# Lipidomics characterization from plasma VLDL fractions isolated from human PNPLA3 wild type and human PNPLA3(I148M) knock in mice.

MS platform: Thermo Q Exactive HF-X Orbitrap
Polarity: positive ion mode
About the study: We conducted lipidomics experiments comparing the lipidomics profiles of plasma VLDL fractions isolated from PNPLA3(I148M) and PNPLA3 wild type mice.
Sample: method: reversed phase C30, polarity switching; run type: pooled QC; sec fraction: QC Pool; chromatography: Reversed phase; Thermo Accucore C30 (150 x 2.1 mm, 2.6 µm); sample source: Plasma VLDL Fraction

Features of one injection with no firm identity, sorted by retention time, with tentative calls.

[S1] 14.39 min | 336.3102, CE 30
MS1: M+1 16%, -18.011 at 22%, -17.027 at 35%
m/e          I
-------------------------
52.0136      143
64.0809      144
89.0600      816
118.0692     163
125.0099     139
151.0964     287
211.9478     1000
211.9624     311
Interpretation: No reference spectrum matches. No confident formula. Fragments with one fitting formula: 151.0964 C6H15O4+, 89.0600 C4H9O2+. Commonly read as 89.0600 (polyethylene glycol unit), though other structures fit.

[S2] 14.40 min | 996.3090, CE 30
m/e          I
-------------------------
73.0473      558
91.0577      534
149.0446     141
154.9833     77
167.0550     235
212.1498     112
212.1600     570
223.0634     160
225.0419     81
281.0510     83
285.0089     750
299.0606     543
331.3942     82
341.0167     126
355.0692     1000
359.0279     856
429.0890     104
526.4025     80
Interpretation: Likely siloxane background ion. (p = 0.95)

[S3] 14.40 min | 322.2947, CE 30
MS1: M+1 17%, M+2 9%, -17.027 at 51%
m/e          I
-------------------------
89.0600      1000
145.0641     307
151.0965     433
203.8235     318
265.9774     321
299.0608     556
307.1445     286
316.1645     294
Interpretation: Ion formula probably C17H40NO4+. The call may need more than this one scan. Much of the strong signal is not assigned to this ion.

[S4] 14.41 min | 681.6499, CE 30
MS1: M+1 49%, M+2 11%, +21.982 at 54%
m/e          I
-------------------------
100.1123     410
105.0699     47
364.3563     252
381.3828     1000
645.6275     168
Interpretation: Ion formula C42H85N2O4+; adduct and structure open.

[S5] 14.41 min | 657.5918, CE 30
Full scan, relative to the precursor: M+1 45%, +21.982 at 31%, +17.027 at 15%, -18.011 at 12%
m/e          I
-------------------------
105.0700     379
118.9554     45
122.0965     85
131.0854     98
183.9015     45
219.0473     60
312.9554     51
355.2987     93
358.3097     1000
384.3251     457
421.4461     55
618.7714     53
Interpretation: Ion formula probably C42H77N2O3+. (p = 0.65).
Peak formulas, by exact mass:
- 358.3097 C24H40NO+
- 131.0854 C10H11+
- 122.0965 C8H12N+
- 105.0700 C8H9+

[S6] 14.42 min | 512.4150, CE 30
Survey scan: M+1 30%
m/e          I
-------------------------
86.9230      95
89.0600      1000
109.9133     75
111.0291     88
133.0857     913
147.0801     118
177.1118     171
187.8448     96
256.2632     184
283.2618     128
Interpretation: [M+NH4]+ of C26H54O8; probably Dodecylheptaglycol, CCCCCCCCCCCCOCCOCCOCCOCCOCCOCCOCCO or a near isomer. Likely class: Organooxygen compounds. (p = 0.72).
Peak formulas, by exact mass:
- 256.2632 C16H34NO+
- 177.1118 C8H17O4+
- 147.0801 C10H11O+
- 133.0857 C6H13O3+
- 111.0291 C2H7O5+
- 89.0600 C4H9O2+
Possible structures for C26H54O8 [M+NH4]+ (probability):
- 0.72 Dodecylheptaglycol, CCCCCCCCCCCCOCCOCCOCCOCCOCCOCCOCCO
- 0.28 none of these

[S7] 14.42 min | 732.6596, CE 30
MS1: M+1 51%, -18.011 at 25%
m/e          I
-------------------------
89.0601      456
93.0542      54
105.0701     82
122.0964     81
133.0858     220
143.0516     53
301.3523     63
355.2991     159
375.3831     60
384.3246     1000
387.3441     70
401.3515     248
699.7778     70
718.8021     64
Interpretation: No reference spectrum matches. No confident formula. Fragments with one fitting formula: 133.0858 C6H13O3+, 122.0964 C8H12N+, 105.0701 C8H9+, 89.0601 C4H9O2+. Commonly read as 133.0858 (polyethylene glycol unit), 89.0601 (polyethylene glycol unit), though other structures fit.

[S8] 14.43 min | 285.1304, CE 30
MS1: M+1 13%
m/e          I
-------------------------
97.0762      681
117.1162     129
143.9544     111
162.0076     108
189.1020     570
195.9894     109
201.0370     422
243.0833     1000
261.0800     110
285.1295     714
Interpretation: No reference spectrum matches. No confident formula. Neutral losses: C3H6 to 243.0833. Fragments with one fitting formula: 97.0762 C5H9N2+.

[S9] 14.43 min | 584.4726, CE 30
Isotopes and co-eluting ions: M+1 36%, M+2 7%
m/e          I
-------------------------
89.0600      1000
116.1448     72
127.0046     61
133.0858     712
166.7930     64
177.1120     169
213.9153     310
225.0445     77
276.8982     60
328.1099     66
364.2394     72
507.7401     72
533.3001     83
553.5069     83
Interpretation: Ion formula probably C30H66NO9+. The call may need more than this one scan. (p = 0.67).
Peak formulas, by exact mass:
- 177.1120 C8H17O4+
- 133.0858 C6H13O3+
- 89.0600 C4H9O2+
Possible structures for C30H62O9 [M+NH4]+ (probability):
- 0.31 CCCCCCCCCCCCCCOCCOCCOCCOCCOCCOCCOCCOCCO
- 0.69 none of these

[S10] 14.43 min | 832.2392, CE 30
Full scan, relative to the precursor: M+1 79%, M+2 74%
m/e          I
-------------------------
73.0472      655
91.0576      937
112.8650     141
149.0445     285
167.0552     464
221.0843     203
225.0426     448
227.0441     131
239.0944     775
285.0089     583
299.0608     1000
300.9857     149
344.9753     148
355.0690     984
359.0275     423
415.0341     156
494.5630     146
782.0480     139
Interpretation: Likely siloxane background ion. (p = 0.95)

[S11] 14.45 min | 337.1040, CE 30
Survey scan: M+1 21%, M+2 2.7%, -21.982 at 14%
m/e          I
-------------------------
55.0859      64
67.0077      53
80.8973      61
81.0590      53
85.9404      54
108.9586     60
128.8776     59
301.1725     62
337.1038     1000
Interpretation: Ion formula C18H18NaO5+; adduct and structure open. This ion alone may not settle the call.

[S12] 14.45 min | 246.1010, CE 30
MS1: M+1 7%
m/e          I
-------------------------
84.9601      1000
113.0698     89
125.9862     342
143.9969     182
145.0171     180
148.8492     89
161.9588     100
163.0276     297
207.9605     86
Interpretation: Likely calcium adduct ion: CaC9H20NO4+. (p = 0.85)

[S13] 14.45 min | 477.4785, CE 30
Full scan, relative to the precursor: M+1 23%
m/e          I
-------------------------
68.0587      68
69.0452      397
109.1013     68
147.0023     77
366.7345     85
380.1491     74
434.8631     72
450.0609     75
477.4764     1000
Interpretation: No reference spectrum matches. Formula candidates: C31H61N2O+, score 0.21. Fragments with one fitting formula: 109.1013 C8H13+, 69.0452 C3H5N2+.

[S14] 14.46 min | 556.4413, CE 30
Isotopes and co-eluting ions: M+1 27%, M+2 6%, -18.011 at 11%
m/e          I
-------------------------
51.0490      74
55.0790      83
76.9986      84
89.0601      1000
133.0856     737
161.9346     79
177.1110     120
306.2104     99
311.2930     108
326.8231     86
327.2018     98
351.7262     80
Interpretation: Ion formula probably C28H62NO9+. The call may need more than this one scan. (p = 0.78).
Peak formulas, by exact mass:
- 327.2018 C14H31O8+
- 133.0856 C6H13O3+
- 89.0601 C4H9O2+
Possible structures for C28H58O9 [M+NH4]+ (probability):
- 0.42 Octaethylene glycol monododecyl ether, CCCCCCCCCCCCOCCOCCOCCOCCOCCOCCOCCOCCO
- 0.58 none of these

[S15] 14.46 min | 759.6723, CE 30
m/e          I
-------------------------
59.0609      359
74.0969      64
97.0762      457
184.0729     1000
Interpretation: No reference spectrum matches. Formula candidates: C44H92N2O5P+, score 0.21. Fragments with one fitting formula: 97.0762 C5H9N2+, 74.0969 C4H12N+, 59.0609 C2H7N2+. The spectrum may be mixed.
